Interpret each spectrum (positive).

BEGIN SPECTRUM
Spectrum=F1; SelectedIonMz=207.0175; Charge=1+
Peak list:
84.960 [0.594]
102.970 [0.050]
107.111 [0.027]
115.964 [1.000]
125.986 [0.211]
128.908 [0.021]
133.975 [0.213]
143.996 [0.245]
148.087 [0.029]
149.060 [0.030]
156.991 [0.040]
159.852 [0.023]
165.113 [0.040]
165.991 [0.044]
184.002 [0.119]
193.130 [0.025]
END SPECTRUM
Reads as inorganic or metal-containing ion. tR 5.9 min.

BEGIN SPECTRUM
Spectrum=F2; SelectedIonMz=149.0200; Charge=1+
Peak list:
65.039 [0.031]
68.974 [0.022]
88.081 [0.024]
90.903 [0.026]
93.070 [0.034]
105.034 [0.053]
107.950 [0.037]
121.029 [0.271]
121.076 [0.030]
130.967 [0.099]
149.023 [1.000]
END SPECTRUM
No formula scored well. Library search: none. tR 5.9 min.

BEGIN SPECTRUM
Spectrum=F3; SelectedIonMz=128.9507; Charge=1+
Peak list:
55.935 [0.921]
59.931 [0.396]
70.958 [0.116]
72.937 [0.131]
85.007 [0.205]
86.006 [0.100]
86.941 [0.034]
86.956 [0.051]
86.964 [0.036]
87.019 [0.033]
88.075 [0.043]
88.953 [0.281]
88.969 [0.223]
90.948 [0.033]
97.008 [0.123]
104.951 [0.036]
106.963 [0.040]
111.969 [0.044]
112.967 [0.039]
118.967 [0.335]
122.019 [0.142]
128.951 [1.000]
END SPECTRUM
Reads as inorganic or metal-containing ion. tR 5.9 min.

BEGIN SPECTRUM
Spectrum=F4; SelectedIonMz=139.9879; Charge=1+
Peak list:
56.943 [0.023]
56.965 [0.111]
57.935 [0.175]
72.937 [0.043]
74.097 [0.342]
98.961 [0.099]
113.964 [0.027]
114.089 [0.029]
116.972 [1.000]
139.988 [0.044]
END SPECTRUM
Reads as inorganic or metal-containing ion. A better scan would help confirm this. tR 5.9 min.

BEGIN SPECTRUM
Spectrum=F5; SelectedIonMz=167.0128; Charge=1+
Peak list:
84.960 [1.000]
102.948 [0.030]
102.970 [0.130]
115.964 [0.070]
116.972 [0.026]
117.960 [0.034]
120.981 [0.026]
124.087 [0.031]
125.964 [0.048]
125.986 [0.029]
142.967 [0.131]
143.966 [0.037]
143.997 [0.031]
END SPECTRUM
Reads as inorganic or metal-containing ion. tR 5.9 min.

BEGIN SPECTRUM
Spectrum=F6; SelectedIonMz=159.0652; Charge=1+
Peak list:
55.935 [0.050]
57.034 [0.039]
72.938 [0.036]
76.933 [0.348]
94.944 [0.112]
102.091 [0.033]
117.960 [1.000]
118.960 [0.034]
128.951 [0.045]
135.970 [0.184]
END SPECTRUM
Reads as inorganic or metal-containing ion. tR 5.9 min.

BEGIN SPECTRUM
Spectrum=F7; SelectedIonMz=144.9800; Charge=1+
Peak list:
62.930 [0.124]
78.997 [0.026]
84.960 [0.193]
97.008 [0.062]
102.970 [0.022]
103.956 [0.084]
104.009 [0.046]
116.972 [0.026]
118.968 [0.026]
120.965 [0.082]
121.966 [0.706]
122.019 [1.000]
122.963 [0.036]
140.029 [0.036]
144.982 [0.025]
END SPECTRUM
Reads as inorganic or metal-containing ion. tR 5.9 min.

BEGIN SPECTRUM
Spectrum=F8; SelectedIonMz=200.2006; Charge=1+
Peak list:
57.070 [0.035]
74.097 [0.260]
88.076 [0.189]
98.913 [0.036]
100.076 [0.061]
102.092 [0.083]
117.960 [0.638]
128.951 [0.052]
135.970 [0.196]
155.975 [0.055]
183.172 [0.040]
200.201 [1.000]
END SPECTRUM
Ion C12H26NO+, likely [M+H]+ of C12H25NO; structure open. tR 5.9 min.

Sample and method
Mass spectrometer: Q Exactive
Run type: blank
Study: ABX 3D Mouse Plates 22-28
